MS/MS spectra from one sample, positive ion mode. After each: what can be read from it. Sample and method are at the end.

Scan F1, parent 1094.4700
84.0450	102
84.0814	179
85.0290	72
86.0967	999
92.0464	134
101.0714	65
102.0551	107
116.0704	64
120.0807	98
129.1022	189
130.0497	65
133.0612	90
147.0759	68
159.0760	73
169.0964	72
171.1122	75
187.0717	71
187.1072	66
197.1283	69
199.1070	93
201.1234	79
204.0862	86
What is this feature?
By mass alone: 130.0497 C5H8NO3+, 120.0807 C8H10N+, 116.0704 C5H10NO2+, 102.0551 C4H8NO2+, 101.0714 C4H9N2O+, 86.0967 C5H12N+, 85.0290 C4H5O2+, 84.0814 C5H10N+, 84.0450 C4H6NO+. Possible markers: 86.0967 (leucine or isoleucine immonium), 84.0814 (lysine or pipecolate immonium). RT 596 s.

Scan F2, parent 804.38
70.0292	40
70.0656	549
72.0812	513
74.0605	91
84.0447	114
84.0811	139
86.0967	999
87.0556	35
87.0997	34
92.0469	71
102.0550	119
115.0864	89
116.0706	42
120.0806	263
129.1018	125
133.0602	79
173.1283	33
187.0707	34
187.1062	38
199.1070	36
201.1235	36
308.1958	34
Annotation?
By mass alone: 120.0806 C8H10N+, 115.0864 C5H11N2O+, 102.0550 C4H8NO2+, 86.0967 C5H12N+, 84.0811 C5H10N+, 84.0447 C4H6NO+, 74.0605 C3H8NO+, 72.0812 C4H10N+, 70.0656 C4H8N+. Possible markers: 120.0806 (phenylalanine immonium), 86.0967 (leucine or isoleucine immonium), 70.0656 (proline immonium). RT 587 s.

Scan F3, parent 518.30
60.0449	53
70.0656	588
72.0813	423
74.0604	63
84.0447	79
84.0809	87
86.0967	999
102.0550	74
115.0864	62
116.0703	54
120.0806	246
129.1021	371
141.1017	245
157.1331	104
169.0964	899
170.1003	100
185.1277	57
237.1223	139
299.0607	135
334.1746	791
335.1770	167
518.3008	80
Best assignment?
By mass alone: 120.0806 C8H10N+, 116.0703 C5H10NO2+, 115.0864 C5H11N2O+, 102.0550 C4H8NO2+, 86.0967 C5H12N+, 84.0809 C5H10N+, 84.0447 C4H6NO+, 74.0604 C3H8NO+, 72.0813 C4H10N+, 70.0656 C4H8N+, 60.0449 C2H6NO+. Possible markers: 120.0806 (phenylalanine immonium), 86.0967 (leucine or isoleucine immonium), 70.0656 (proline immonium). RT 589 s.

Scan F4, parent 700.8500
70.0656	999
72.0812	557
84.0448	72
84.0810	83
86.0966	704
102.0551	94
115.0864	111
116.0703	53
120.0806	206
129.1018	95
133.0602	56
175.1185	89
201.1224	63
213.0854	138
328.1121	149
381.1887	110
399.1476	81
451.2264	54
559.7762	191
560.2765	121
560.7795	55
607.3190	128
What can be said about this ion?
By mass alone: 120.0806 C8H10N+, 116.0703 C5H10NO2+, 115.0864 C5H11N2O+, 102.0551 C4H8NO2+, 86.0966 C5H12N+, 84.0810 C5H10N+, 84.0448 C4H6NO+, 72.0812 C4H10N+, 70.0656 C4H8N+. Possible markers: 120.0806 (phenylalanine immonium), 86.0966 (leucine or isoleucine immonium), 70.0656 (proline immonium). RT 593 s.

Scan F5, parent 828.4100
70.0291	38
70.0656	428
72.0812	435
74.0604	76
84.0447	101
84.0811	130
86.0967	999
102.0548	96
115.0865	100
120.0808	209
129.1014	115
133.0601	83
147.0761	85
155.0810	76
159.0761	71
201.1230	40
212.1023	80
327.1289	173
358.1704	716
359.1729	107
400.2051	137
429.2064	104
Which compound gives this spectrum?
By mass alone: 159.0761 C6H11N2O3+, 147.0761 C5H11N2O3+, 120.0808 C8H10N+, 115.0865 C5H11N2O+, 102.0548 C4H8NO2+, 86.0967 C5H12N+, 84.0811 C5H10N+, 84.0447 C4H6NO+, 74.0604 C3H8NO+, 72.0812 C4H10N+, 70.0656 C4H8N+. Possible markers: 120.0808 (phenylalanine immonium), 86.0967 (leucine or isoleucine immonium), 70.0656 (proline immonium). RT 593 s.

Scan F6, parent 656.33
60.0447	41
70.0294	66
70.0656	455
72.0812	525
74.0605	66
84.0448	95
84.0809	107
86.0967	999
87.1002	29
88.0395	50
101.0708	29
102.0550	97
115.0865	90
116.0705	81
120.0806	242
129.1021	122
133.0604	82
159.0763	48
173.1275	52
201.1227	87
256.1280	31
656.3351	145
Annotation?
By mass alone: 120.0806 C8H10N+, 116.0705 C5H10NO2+, 115.0865 C5H11N2O+, 102.0550 C4H8NO2+, 86.0967 C5H12N+, 84.0809 C5H10N+, 84.0448 C4H6NO+, 74.0605 C3H8NO+, 72.0812 C4H10N+, 70.0656 C4H8N+, 70.0294 C3H4NO+. Possible markers: 120.0806 (phenylalanine immonium), 86.0967 (leucine or isoleucine immonium), 70.0656 (proline immonium). RT 592 s.

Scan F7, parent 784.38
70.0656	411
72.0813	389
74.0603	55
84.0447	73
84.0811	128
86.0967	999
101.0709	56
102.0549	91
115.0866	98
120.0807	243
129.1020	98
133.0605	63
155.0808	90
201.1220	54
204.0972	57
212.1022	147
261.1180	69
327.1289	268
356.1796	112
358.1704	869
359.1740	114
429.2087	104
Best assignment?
By mass alone: 120.0807 C8H10N+, 115.0866 C5H11N2O+, 102.0549 C4H8NO2+, 101.0709 C4H9N2O+, 86.0967 C5H12N+, 84.0811 C5H10N+, 84.0447 C4H6NO+, 74.0603 C3H8NO+, 72.0813 C4H10N+, 70.0656 C4H8N+. Possible markers: 120.0807 (phenylalanine immonium), 86.0967 (leucine or isoleucine immonium), 70.0656 (proline immonium). RT 592 s.

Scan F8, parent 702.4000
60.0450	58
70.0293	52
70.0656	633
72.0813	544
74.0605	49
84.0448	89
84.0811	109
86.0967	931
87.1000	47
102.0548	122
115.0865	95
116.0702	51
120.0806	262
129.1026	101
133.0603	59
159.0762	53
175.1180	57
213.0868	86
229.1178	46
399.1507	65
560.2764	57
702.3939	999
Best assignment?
By mass alone: 159.0762 C6H11N2O3+, 129.1026 C6H13N2O+, 120.0806 C8H10N+, 116.0702 C5H10NO2+, 115.0865 C5H11N2O+, 102.0548 C4H8NO2+, 86.0967 C5H12N+, 84.0811 C5H10N+, 84.0448 C4H6NO+, 74.0605 C3H8NO+, 72.0813 C4H10N+, 70.0656 C4H8N+, 70.0293 C3H4NO+, 60.0450 C2H6NO+. Possible markers: 120.0806 (phenylalanine immonium), 86.0967 (leucine or isoleucine immonium), 70.0656 (proline immonium). RT 595 s.

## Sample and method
Source: Nostoc punctiforme
Instrument: Q Exactive
Preparation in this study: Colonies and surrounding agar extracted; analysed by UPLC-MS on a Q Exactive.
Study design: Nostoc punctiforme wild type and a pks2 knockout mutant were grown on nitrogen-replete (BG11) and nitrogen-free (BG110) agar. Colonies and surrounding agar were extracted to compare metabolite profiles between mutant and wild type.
Extract: agar surrounding colonies
Strain: ATCC 29133 (PCC 73102)
Genotype: wild type
Study: Nostoc punctiforme ATCC 29133
